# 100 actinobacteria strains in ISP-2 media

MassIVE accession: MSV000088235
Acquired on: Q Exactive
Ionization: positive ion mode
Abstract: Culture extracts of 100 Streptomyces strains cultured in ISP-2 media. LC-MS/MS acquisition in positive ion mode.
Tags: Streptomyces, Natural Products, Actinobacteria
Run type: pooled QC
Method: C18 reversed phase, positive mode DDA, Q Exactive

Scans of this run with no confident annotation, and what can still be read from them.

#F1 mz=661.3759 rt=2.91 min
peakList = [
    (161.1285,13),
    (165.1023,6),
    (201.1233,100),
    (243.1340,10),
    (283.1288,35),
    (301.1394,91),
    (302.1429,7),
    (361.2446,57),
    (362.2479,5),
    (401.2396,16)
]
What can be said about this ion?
[M+H]+ of C29H52N6O11; a weak lead is Fulvivirgamide B2, CC(=O)NCCCCCN(O)C(=O)CCC(=O)NCCCCCN(O)C(=O)CCC(=O)NCCCCCN(O)C(=O)CCC(=O)O or something close to it. Likely class: Fatty Acyls.
Possible structures for C29H52N6O11 [M+H]+ (probability): Fulvivirgamide B2, CC(=O)NCCCCCN(O)C(=O)CCC(=O)NCCCCCN(O)C(=O)CCC(=O)NCCCCCN(O)C(=O)CCC(=O)O, p=0.35; N-Succinyldesferrioxamine B, CC(=O)N(O)CCCCCNC(=O)CCC(=O)N(O)CCCCCNC(=O)CCC(=O)N(O)CCCCCNC(=O)CCC(=O)O, p=0.08; none of these, p=0.57
Peaks: 161.1285 = C7H17N2O2+; 165.1023 = C9H13N2O+; 201.1233 = C9H17N2O3+; 243.1340 = C11H19N2O4+; 283.1288 = C13H19N2O5+; 301.1394 = C13H21N2O6+; 361.2446 = C16H33N4O5+

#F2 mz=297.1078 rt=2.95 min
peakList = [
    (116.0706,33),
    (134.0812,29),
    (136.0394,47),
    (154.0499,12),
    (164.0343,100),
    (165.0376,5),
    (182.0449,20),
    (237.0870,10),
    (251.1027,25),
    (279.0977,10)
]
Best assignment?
[M+H]+ of C13H16N2O6; best candidate, uncertain: COC(=O)C(NC(=O)c1cccc(NC=O)c1O)C(C)O. Likely class: Benzene and substituted derivatives.
Possible structures for C13H16N2O6 [M+H]+ (probability): COC(=O)C(NC(=O)c1cccc(NC=O)c1O)C(C)O, p=0.69; none of these, p=0.31
Peaks: 116.0706 = C5H10NO2+; 134.0812 = C5H12NO3+; 136.0394 = C7H6NO2+; 154.0499 = C7H8NO3+; 164.0343 = C8H6NO3+; 182.0449 = C8H8NO4+; 237.0870 = C11H13N2O4+ (C2H4O2 lost); 251.1027 = C12H15N2O4+ (CH2O2 lost); 279.0977 = C13H15N2O5+ (H2O lost)

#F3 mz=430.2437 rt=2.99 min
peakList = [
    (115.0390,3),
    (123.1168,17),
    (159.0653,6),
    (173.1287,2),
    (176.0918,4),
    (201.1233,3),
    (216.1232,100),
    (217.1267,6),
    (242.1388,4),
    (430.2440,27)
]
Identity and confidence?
[M+H]+ of C21H35NO8, probably COC(=O)CCC(=O)OCCN1C(C)(C)CC(OC(=O)CCC(=O)OC)CC1(C)C. Likely class: Carboxylic acids and derivatives.
Possible structures for C21H35NO8 [M+H]+ (probability): COC(=O)CCC(=O)OCCN1C(C)(C)CC(OC(=O)CCC(=O)OC)CC1(C)C, p=0.77; none of these, p=0.23
Peaks: 123.1168 = C9H15+; 159.0653 = C7H11O4+ from *CCOC(=O)CCC(=O)OC; 176.0918 = C7H14NO4+; 216.1232 = C10H18NO4+; 430.2440 = precursor

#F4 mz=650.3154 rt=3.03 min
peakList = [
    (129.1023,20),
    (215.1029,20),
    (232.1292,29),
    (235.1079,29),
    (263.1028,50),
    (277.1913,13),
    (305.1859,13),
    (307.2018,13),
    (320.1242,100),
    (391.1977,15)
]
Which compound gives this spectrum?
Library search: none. Formula: undetermined. By mass alone: 129.1023 C6H13N2O+.

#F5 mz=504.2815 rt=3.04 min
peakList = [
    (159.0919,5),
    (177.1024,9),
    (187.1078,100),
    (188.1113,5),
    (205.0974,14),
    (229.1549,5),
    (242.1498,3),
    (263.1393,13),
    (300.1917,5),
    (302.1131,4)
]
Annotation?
Best ion formula, uncertain: C25H38N5O6+. Another ion of the same compound would help confirm this.
Peaks: 159.0919 = C10H11N2+; 177.1024 = C10H13N2O+; 187.1078 = C8H15N2O3+; 205.0974 = C11H13N2O2+; 229.1549 = C11H21N2O3+; 263.1393 = C14H19N2O3+; 300.1917 = C14H26N3O4+

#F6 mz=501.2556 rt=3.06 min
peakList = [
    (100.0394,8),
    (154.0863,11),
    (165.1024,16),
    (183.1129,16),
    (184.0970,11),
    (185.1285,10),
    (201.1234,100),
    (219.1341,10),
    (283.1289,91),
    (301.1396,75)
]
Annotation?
Ion C22H37N4O9+, likely [M+H]+ of C22H36N4O9; structure open.
Possible structures for C22H36N4O9 [M+H]+ (probability): O=C1CCC(=O)OC(=O)CCC(=O)N(O)CCCCCNC(=O)CCC(=O)N(O)CCCCCN1 (in silico), p=0.17; none of these, p=0.83
Peaks: 100.0394 = C4H6NO2+; 154.0863 = C8H12NO2+; 165.1024 = C9H13N2O+; 183.1129 = C9H15N2O2+; 184.0970 = C9H14NO3+; 185.1285 = C9H17N2O2+; 201.1234 = C9H17N2O3+; 219.1341 = C9H19N2O4+; 283.1289 = C13H19N2O5+; 301.1396 = C13H21N2O6+

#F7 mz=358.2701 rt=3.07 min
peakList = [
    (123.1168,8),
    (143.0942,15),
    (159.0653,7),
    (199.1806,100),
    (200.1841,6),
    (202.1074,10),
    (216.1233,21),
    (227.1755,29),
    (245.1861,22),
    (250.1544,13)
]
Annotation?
Ion C18H36N3O4+, likely [M+H]+ of C18H35N3O4; structure open.
Possible structures for C18H35N3O4 [M+H]+ (probability): Leu-leu-leu, CC(C)CC(N)C(=O)NC(CC(C)C)C(=O)NC(CC(C)C)C(=O)O, p=0.17; Ile-Ile-Ile, CCC(C)C(N)C(=O)NC(C(=O)NC(C(=O)O)C(C)CC)C(C)CC, p=0.03; none of these, p=0.80
Peaks: 123.1168 = C9H15+; 159.0653 = C7H11O4+; 199.1806 = C11H23N2O+; 202.1074 = C9H16NO4+; 216.1233 = C10H18NO4+; 227.1755 = C12H23N2O2+; 245.1861 = C12H25N2O3+

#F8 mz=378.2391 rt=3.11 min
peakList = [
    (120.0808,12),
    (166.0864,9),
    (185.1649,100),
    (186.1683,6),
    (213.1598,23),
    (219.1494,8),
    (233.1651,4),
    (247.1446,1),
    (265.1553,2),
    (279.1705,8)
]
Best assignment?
[M+H]+ of C20H31N3O4; a weak lead is Val-Leu-Phe, CC(C)CC(NC(=O)C(N)C(C)C)C(=O)NC(Cc1ccccc1)C(=O)O or something close to it. Likely class: Polypeptides.
Possible structures for C20H31N3O4 [M+H]+ (probability): Val-Leu-Phe, CC(C)CC(NC(=O)C(N)C(C)C)C(=O)NC(Cc1ccccc1)C(=O)O, p=0.04; Val-Ile-Phe, CCC(C)C(NC(=O)C(N)C(C)C)C(=O)NC(Cc1ccccc1)C(=O)O, p=0.04; Ile-Val-Phe, CCC(C)C(N)C(=O)NC(C(=O)NC(Cc1ccccc1)C(=O)O)C(C)C, p=0.04; Leu-Val-Phe, CC(C)CC(N)C(=O)NC(C(=O)NC(Cc1ccccc1)C(=O)O)C(C)C, p=0.03; none of these, p=0.85
Peaks: 120.0808 = C8H10N+; 166.0864 = C9H12NO2+; 185.1649 = C10H21N2O+; 213.1598 = C11H21N2O2+; 219.1494 = C13H19N2O+; 233.1651 = C14H21N2O+; 279.1705 = C15H23N2O3+ (C5H9NO lost)

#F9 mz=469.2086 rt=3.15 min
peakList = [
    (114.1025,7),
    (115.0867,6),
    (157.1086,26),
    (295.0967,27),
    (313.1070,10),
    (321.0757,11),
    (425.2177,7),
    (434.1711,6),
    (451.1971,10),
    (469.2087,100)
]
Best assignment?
Ion C24H29N4O6+, likely [M+H]+ of C24H28N4O6; structure open.
Peaks: 114.1025 = C5H12N3+; 115.0867 = C5H11N2O+; 157.1086 = C6H13N4O+; 295.0967 = C18H15O4+; 313.1070 = C18H17O5+; 321.0757 = C19H13O5+; 425.2177 = C23H29N4O4+ (CO2 lost); 434.1711 = C24H24N3O5+ (H2O + NH3 lost); 451.1971 = C24H27N4O5+ (H2O lost); 469.2087 = precursor

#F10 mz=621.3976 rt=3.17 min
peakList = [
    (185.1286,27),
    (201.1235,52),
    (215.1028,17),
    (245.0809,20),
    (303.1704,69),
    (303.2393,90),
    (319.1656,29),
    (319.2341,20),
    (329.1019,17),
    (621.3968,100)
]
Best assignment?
Ion C31H53N6O7+, likely [M+H]+ of C31H52N6O7; structure open.
Peaks: 185.1286 = C9H17N2O2+; 201.1235 = C9H17N2O3+; 215.1028 = C9H15N2O4+; 245.0809 = C14H13O4+; 303.1704 = C17H23N2O3+; 303.2393 = C14H31N4O3+; 319.2341 = C14H31N4O4+; 329.1019 = C18H17O6+; 621.3968 = precursor

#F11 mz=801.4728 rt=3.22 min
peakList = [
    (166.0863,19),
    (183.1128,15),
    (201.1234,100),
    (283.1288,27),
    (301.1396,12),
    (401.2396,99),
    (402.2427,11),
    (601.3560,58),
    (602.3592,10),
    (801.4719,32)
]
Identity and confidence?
Best ion formula, uncertain: C36H65N8O12+.
Peaks: 166.0863 = C9H12NO2+; 183.1128 = C9H15N2O2+; 201.1234 = C9H17N2O3+; 283.1288 = C13H19N2O5+; 301.1396 = C13H21N2O6+; 601.3560 = C27H49N6O9+; 801.4719 = precursor

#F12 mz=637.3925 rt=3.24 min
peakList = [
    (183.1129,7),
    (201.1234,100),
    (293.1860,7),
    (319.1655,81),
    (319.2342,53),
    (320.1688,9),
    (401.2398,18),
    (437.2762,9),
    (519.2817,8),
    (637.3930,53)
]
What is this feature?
[M+H]+ of C31H52N6O8; best candidate, uncertain: legonoxamine A, NCCCCCN(O)C(=O)CCC(=O)NCCCCCN(O)C(=O)CCC(=O)NCCCCCN(O)C(=O)Cc1ccccc1. Likely class: Benzene and substituted derivatives.
Possible structures for C31H52N6O8 [M+H]+ (probability): legonoxamine A, NCCCCCN(O)C(=O)CCC(=O)NCCCCCN(O)C(=O)CCC(=O)NCCCCCN(O)C(=O)Cc1ccccc1, p=0.56; none of these, p=0.44
Peaks: 183.1129 = C9H15N2O2+; 201.1234 = C9H17N2O3+; 293.1860 = C16H25N2O3+; 319.1655 = C17H23N2O4+; 319.2342 = C14H31N4O4+; 401.2398 = C18H33N4O6+; 437.2762 = C22H37N4O5+; 519.2817 = C26H39N4O7+; 637.3930 = precursor

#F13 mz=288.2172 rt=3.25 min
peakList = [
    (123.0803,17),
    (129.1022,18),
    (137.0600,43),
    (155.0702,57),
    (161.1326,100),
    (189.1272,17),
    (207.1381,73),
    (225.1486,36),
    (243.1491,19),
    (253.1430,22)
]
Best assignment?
Best ion formula, uncertain: C15H30NO4+.
Peaks: 123.0803 = C8H11O+; 137.0600 = C8H9O2+; 155.0702 = C8H11O3+; 161.1326 = C12H17+; 189.1272 = C13H17O+ (C2H13NO3 lost); 207.1381 = C13H19O2+ (C2H11NO2 lost); 225.1486 = C13H21O3+ (C2H9NO lost)

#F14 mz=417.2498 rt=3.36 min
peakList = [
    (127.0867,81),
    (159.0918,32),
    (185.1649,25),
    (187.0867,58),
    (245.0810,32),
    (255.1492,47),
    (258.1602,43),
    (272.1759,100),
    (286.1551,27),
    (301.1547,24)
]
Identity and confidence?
[M+H]+ of C22H32N4O4; a weak lead is CC(C)CC(NC(=O)C(N)C(C)C)C(=O)NC(Cc1c[nH]c2ccccc12)C(=O)O or something close to it. Likely class: Polypeptides.
Peaks: 127.0867 = C6H11N2O+; 159.0918 = C10H11N2+; 185.1649 = C10H21N2O+; 187.0867 = C11H11N2O+; 245.0810 = C14H13O4+; 255.1492 = C16H19N2O+; 258.1602 = C15H20N3O+; 272.1759 = C16H22N3O+; 286.1551 = C16H20N3O2+; 301.1547 = C17H21N2O3+

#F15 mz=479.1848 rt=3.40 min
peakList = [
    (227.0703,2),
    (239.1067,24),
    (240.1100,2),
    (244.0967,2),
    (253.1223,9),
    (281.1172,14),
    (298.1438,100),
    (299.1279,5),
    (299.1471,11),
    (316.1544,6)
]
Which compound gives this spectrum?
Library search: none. Tentative formulas, best first: C23H31N2O7S+ (score 0.70, explains 98%). If C23H31N2O7S+: peaks explained: 316.1544 C18H22NO4+, 298.1438 C18H20NO3+.

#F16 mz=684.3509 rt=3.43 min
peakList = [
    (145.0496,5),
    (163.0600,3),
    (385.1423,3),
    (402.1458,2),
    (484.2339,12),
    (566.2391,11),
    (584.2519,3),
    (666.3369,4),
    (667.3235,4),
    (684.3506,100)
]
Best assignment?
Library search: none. Tentative formulas, best first: C36H50N3O10+ (score 0.17, explains 88%). Neutral losses: NH3 to 667.3235. By mass alone: 163.0600 C6H11O5+, 145.0496 C6H9O4+.

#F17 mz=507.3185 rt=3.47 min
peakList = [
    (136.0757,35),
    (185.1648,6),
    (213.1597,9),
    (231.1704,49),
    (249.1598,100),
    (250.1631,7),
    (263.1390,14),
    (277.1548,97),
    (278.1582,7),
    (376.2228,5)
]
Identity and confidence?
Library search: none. Tentative formulas, best first: C26H43N4O6+ (score 0.15, explains 95%). By mass alone: 136.0757 C8H10NO+.

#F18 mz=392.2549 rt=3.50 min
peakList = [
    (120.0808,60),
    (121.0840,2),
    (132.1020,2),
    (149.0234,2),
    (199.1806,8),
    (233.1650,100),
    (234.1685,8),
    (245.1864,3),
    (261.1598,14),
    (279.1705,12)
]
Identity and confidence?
[M+H]+ of C21H33N3O4; a weak lead is Phe-Leu-Leu, CC(C)CC(NC(=O)C(CC(C)C)NC(=O)C(N)Cc1ccccc1)C(=O)O or something close to it. Likely class: Polypeptides.
Possible structures for C21H33N3O4 [M+H]+ (probability): Phe-Leu-Leu, CC(C)CC(NC(=O)C(CC(C)C)NC(=O)C(N)Cc1ccccc1)C(=O)O, p=0.34; Phe-Leu-Ile, CCC(C)C(NC(=O)C(CC(C)C)NC(=O)C(N)Cc1ccccc1)C(=O)O, p=0.14; Phe-Ile-Leu, CCC(C)C(NC(=O)C(N)Cc1ccccc1)C(=O)NC(CC(C)C)C(=O)O, p=0.08; Phe-Ile-Ile, CCC(C)C(NC(=O)C(NC(=O)C(N)Cc1ccccc1)C(C)CC)C(=O)O, p=0.05; none of these, p=0.39
Peaks: 120.0808 = C8H10N+; 199.1806 = C11H23N2O+; 233.1650 = C14H21N2O+; 261.1598 = C15H21N2O2+; 279.1705 = C15H23N2O3+

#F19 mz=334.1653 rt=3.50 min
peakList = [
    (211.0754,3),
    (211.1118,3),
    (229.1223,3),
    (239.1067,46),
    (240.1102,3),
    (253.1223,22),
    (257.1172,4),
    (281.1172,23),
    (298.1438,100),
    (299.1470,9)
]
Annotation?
Best ion formula, uncertain: C18H24NO5+.
Peaks: 239.1067 = C16H15O2+ (C2H9NO3 lost); 253.1223 = C17H17O2+ (CH7NO3 lost); 257.1172 = C16H17O3+ (C2H7NO2 lost); 281.1172 = C18H17O3+ (2 H2O + NH3 lost); 298.1438 = C18H20NO3+ (2 H2O lost)

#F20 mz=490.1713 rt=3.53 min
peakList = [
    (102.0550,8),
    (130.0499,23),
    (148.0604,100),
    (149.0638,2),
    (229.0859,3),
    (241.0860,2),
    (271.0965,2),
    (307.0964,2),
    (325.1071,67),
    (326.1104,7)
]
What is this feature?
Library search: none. Tentative formulas, best first: C16H34N3O10P2+ (score 0.43, explains 96%). By mass alone: 148.0604 C5H10NO4+, 130.0499 C5H8NO3+, 102.0550 C4H8NO2+.

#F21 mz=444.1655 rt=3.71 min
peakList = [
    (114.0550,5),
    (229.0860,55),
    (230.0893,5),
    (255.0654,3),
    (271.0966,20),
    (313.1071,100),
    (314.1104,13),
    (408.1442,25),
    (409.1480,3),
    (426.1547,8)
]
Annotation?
Best ion formula, uncertain: C23H26NO8+.
Peaks: 114.0550 = C5H8NO2+; 229.0860 = C14H13O3+; 271.0966 = C16H15O4+; 313.1071 = C18H17O5+; 408.1442 = C23H22NO6+ (2 H2O lost); 426.1547 = C23H24NO7+ (H2O lost)

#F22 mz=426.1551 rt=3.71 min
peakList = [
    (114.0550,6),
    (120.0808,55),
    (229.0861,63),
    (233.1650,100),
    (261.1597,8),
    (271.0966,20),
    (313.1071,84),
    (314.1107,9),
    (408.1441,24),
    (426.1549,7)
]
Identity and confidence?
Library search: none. Formula: undetermined. Neutral losses: H2O to 408.1441. By mass alone: 120.0808 C8H10N+, 114.0550 C5H8NO2+.

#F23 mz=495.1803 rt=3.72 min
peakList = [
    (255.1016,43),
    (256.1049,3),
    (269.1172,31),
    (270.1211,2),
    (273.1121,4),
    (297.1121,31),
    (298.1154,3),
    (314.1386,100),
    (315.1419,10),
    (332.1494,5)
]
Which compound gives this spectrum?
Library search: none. Tentative formulas, best first: C23H31N2O8S+ (score 0.21, explains 100%).

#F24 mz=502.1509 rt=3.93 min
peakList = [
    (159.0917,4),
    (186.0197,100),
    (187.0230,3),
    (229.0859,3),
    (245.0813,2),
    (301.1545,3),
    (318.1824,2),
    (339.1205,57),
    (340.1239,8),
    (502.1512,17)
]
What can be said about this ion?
Ion C23H29NNaO8S+, likely [M+Na]+ of C23H29NO8S; structure open.
Peaks: 186.0197 = C5H9NNaO3S+; 339.1205 = C18H20NaO5+; 502.1512 = precursor

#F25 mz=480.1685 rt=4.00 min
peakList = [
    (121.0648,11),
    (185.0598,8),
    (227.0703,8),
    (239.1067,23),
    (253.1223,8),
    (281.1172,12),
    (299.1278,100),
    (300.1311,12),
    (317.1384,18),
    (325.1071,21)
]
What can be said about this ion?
Best ion formula, uncertain: C23H30NO8S+.
Peaks: 121.0648 = C8H9O+; 185.0598 = C12H9O2+; 227.0703 = C14H11O3+; 239.1067 = C16H15O2+; 253.1223 = C17H17O2+; 281.1172 = C18H17O3+; 299.1278 = C18H19O4+; 317.1384 = C18H21O5+; 325.1071 = C19H17O5+

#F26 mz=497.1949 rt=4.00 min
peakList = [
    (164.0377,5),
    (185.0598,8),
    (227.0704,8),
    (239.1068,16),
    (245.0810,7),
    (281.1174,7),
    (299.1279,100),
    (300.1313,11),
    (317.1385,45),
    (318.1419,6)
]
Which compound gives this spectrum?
Ion C23H33N2O8S+, likely [M+NH4]+ of C23H29NO8S; structure open.
Peaks: 164.0377 = C5H10NO3S+

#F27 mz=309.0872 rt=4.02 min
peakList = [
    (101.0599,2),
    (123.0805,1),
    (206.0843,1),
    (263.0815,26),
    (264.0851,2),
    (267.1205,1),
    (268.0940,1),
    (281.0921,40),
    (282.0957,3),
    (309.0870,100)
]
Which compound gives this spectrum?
[M+H]+ of C17H12N2O4, probably Flazin, O=C(O)c1cc2c([nH]c3ccccc32)c(-c2ccc(CO)o2)n1.
Possible structures for C17H12N2O4 [M+H]+ (probability): Flazin, O=C(O)c1cc2c([nH]c3ccccc32)c(-c2ccc(CO)o2)n1, p=0.76; none of these, p=0.24
Peaks: 263.0815 = C16H11N2O2+ (CH2O2 lost); 281.0921 = C16H13N2O3+ (CO lost); 309.0870 = precursor

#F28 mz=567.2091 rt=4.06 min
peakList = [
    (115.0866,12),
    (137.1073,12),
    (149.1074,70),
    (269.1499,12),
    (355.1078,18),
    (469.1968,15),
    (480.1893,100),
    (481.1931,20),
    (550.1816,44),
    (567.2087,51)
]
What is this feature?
Ion C28H31N4O9+, likely [M+H]+ of C28H30N4O9; structure open.
Peaks: 115.0866 = C5H11N2O+; 137.1073 = C8H13N2+; 149.1074 = C9H13N2+; 269.1499 = C13H21N2O4+; 355.1078 = C22H15N2O3+; 469.1968 = C25H29N2O7+ (C3H2N2O2 lost); 480.1893 = C26H28N2O7+•; 550.1816 = C28H28N3O9+ (NH3 lost); 567.2087 = precursor

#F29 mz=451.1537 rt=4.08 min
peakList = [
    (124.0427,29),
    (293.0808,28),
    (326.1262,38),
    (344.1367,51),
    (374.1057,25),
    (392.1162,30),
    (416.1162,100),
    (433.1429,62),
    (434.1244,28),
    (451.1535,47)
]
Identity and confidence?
Ion C21H27N2O7S+, likely [M+H]+ of C21H26N2O7S; structure open.
Peaks: 124.0427 = C3H10NO2S+; 344.1367 = C18H20N2O5+•; 374.1057 = C19H20NO5S+ (C2H7NO2 lost); 392.1162 = C19H22NO6S+ (C2H5NO lost); 416.1162 = C21H22NO6S+ (H2O + NH3 lost); 433.1429 = C21H25N2O6S+ (H2O lost); 451.1535 = precursor

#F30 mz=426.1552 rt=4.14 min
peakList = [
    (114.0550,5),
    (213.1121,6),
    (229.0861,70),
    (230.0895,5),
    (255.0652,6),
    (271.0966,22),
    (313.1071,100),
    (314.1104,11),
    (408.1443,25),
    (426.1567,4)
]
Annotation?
Best ion formula, uncertain: C23H24NO7+.
Peaks: 114.0550 = C5H8NO2+; 213.1121 = C11H17O4+; 229.0861 = C14H13O3+; 255.0652 = C15H11O4+; 271.0966 = C16H15O4+; 313.1071 = C18H17O5+; 408.1443 = C23H22NO6+ (H2O lost); 426.1567 = precursor

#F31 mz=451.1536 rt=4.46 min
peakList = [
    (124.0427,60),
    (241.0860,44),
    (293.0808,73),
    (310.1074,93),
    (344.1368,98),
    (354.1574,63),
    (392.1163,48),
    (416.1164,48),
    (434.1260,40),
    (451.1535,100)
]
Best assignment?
Ion C21H27N2O7S+, likely [M+H]+ of C21H26N2O7S; structure open.
Peaks: 124.0427 = C3H10NO2S+; 310.1074 = C18H16NO4+; 344.1368 = C18H20N2O5+•; 354.1574 = C20H22N2O4+•; 392.1163 = C19H22NO6S+ (C2H5NO lost); 416.1164 = C21H22NO6S+ (H2O + NH3 lost); 434.1260 = C21H24NO7S+ (NH3 lost); 451.1535 = precursor

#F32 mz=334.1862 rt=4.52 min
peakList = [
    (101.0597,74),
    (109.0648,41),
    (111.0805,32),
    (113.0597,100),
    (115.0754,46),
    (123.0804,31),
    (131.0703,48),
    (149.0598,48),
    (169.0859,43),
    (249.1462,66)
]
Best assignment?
Ion C15H28NO7+, likely [M+NH4]+ of C15H24O7; structure open.
Peaks: 101.0597 = C5H9O2+; 109.0648 = C7H9O+; 111.0805 = C7H11O+; 113.0597 = C6H9O2+; 115.0754 = C6H11O2+; 123.0804 = C8H11O+; 131.0703 = C6H11O3+; 149.0598 = C9H9O2+; 169.0859 = C9H13O3+

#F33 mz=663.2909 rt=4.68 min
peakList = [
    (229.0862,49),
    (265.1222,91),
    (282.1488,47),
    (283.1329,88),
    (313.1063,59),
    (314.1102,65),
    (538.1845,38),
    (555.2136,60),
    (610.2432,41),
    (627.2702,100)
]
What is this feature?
Best ion formula, uncertain: C36H43N2O10+.
Peaks: 229.0862 = C14H13O3+; 265.1222 = C18H17O2+; 282.1488 = C18H20NO2+; 283.1329 = C18H19O3+; 313.1063 = C18H17O5+; 314.1102 = C13H18N2O7+•; 538.1845 = C29H30O10+•; 610.2432 = C36H36NO8+ (2 H2O + NH3 lost); 627.2702 = C36H39N2O8+ (2 H2O lost)

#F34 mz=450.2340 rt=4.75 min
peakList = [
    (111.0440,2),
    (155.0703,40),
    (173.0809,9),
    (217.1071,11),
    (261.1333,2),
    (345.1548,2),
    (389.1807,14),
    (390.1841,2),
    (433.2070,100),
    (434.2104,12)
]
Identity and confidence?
[M+NH4]+ of C20H32O10, probably 1,4,7,14,17,20-hexaoxacyclohexacosane-8,13,21,26-tetrone, O=C1CCCCC(=O)OCCOCCOC(=O)CCCCC(=O)OCCOCCO1. Likely class: Carboxylic acids and derivatives.
Possible structures for C20H32O10 [M+NH4]+ (probability): 1,4,7,14,17,20-hexaoxacyclohexacosane-8,13,21,26-tetrone, O=C1CCCCC(=O)OCCOCCOC(=O)CCCCC(=O)OCCOCCO1, p=0.73; none of these, p=0.27
Peaks: 155.0703 = C8H11O3+; 173.0809 = C8H13O4+; 217.1071 = C10H17O5+; 389.1807 = C18H29O9+ (C2H7NO lost); 433.2070 = C20H33O10+ (NH3 lost)
